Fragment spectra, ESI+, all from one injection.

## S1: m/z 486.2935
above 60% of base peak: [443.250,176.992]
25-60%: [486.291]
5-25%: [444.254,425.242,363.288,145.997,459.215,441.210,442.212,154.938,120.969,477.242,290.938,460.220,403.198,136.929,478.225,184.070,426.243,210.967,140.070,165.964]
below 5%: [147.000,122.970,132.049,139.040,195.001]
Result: Tentatively the lipid LPE O-18:2 (C23H46NO6P, [M+Na]+). A better scan would help confirm this. Confidence 0.62. Eluted at 6.4 min.
Peak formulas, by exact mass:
  486.291 = C23H46NNaO6P+ precursor
  443.250 = C21H41NaO6P+ (loss of C2H5N)
  425.242 = C21H39NaO5P+ (loss of C2H7NO)
  195.001 = C3H9NaO6P+
  176.992 = C3H7NaO5P+
  145.997 = C2H6NNaO3P+
  140.070 = C7H10NO2+

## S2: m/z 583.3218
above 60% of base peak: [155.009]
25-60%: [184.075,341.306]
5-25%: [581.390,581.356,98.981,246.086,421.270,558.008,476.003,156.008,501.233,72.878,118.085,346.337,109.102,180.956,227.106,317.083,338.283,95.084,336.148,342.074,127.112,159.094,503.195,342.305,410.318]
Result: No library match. No confident formula. Neutral losses: C6H10O5 to 421.270. By mass alone: 118.085 C5H12NO2+, 109.102 C8H13+. Eluted at 6.4 min.

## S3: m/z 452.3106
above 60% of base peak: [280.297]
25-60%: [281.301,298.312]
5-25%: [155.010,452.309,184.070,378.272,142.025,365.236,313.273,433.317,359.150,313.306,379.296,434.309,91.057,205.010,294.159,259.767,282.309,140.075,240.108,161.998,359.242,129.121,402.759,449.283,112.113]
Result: Ion formula probably C22H47NO6P+. Eluted at 6.5 min.

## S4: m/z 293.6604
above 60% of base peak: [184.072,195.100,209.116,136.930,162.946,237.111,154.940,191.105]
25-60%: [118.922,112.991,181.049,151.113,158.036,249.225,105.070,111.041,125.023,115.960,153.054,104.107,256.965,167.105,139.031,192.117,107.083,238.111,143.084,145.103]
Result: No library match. No confident formula. Eluted at 6.5 min.

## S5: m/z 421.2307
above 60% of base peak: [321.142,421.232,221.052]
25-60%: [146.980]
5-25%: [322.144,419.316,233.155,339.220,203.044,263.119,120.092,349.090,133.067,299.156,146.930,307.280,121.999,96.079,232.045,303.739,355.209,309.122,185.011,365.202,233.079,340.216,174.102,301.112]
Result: [M+Na]+ of C18H39O7P; best candidate, uncertain: Tri(butoxyethyl)phosphate, CCCCOCCOP(=O)(OCCOCCCC)OCCOCCCC. Eluted at 6.5 min.

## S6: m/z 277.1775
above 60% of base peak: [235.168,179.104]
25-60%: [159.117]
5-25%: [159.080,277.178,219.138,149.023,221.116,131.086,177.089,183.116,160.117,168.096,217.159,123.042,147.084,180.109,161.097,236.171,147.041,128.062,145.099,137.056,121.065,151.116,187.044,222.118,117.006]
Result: Likely formula C17H24O3 ([M+H]+, ion C17H25O3+). A better scan would help confirm this. Confidence 0.73. Eluted at 6.6 min.
Peak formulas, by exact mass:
  277.178 = C17H25O3+ precursor
  235.168 = C15H23O2+ (loss of C2H2O)
  221.116 = C13H17O3+ (loss of C4H8)
  219.138 = C14H19O2+ (loss of C3H6O)
  217.159 = C15H21O+ (loss of C2H4O2)
  183.116 = C14H15+ (loss of C3H10O3)
  159.117 = C12H15+
  159.080 = C11H11O+
  149.023 = C8H5O3+

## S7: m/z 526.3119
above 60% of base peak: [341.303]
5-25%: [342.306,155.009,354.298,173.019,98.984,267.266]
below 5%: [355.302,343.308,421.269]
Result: Probably LPS 18:0, C24H48NO9P, as [M+H]+. Confidence 0.89. Eluted at 6.6 min.
Peak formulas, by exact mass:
  421.269 = C21H42O6P+
  354.298 = C21H40NO3+
  341.303 = C21H41O3+
  155.009 = C3H8O5P+
  98.984 = H4O4P+

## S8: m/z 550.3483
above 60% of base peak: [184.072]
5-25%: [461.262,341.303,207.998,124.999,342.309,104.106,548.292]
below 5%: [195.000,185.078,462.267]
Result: Probably PC 19:1, C27H52NO8P, as [M+H]+. Confidence 0.72. Eluted at 6.6 min.
Peak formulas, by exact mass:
  461.262 = C23H42O7P+ (loss of C4H11NO)
  341.303 = C21H41O3+
  124.999 = C2H6O4P+
  104.106 = C5H14NO+

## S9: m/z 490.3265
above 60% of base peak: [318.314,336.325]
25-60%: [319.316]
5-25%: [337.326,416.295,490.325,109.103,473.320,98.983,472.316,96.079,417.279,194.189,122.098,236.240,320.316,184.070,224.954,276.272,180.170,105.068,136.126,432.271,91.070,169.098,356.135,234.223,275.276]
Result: Tentatively the lipid LPE O-20:3 (C25H48NO6P, [M+H]+). Confidence 0.59. Eluted at 6.7 min.
Peak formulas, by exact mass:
  490.325 = C25H49NO6P+ precursor
  472.316 = C25H47NO5P+ (loss of H2O)
  336.325 = C22H42NO+
  318.314 = C22H40N+
  194.189 = C13H24N+
  169.098 = C6H18O3P+
  98.983 = H4O4P+

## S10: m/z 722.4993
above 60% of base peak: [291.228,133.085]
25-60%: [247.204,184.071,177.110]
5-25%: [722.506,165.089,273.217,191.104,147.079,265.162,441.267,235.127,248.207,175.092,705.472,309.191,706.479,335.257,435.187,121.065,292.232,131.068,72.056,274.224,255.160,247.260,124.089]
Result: Ion formula probably C37H72NO12+. Some main peaks are unassigned, so the spectrum may be mixed. Eluted at 6.7 min.

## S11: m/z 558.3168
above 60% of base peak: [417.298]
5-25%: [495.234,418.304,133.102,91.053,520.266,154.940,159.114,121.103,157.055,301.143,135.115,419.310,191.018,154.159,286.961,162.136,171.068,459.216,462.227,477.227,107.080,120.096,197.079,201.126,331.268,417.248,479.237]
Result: Ion formula probably C28H49NO8P+. Eluted at 6.7 min.
Peak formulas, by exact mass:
  418.304 = C22H45NO4P+
  417.298 = C26H41O4+
  301.143 = C18H21O4+
  201.126 = C14H17O+
  197.079 = C10H13O4+
  154.159 = C10H20N+
  133.102 = C10H13+
  91.053 = C7H7+

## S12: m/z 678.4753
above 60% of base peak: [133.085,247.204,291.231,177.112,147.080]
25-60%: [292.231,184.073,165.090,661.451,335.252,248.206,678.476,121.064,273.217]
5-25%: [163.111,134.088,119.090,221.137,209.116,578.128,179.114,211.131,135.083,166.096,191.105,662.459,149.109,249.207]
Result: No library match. Ranked ion formulas (unconfirmed): C36H64N5O7+ 0.25. Neutral losses: NH3 to 661.451. By mass alone: 166.096 C8H12N3O+, 163.111 C11H15O+. Eluted at 6.7 min.

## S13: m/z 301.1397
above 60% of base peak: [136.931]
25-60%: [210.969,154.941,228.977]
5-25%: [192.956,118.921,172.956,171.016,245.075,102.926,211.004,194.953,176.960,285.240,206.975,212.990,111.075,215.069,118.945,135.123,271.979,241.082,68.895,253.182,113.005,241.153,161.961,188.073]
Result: Ion formula probably C16H22NaO4+. Some main peaks are unassigned, so the spectrum may be mixed. Eluted at 6.8 min.

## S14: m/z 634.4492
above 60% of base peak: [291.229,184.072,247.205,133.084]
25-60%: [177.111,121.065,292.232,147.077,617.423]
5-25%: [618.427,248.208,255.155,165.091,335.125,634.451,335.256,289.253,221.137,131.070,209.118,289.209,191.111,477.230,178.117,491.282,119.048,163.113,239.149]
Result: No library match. No confident formula. Neutral losses: NH3 to 617.423. By mass alone: 131.070 C6H11O3+, 121.065 C8H9O+. Eluted at 6.8 min.

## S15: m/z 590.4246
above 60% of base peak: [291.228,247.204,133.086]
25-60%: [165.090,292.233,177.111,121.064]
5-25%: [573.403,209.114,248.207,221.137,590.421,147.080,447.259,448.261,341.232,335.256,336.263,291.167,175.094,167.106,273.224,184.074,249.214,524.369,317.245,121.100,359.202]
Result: Composition C31H60NO9+; not identified further. Class: Benzene and substituted derivatives. Confidence 1.00. Eluted at 6.8 min.
Peak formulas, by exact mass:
  590.421 = C31H60NO9+ precursor
  447.259 = C22H39O9+
  341.232 = C19H33O5+
  336.263 = C21H36O3+•
  247.204 = C17H27O+
  167.106 = C10H15O2+
  165.090 = C10H13O2+
  147.080 = C10H11O+
  121.100 = C9H13+
  121.064 = C8H9O+

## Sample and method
Organism or sample type: Homo sapiens
MS platform: maXis
Study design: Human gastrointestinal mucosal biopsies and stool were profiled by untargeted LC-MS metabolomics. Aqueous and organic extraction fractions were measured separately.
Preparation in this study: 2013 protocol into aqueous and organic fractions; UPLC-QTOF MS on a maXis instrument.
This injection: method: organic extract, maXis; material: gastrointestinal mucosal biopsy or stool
Title: Human dataset
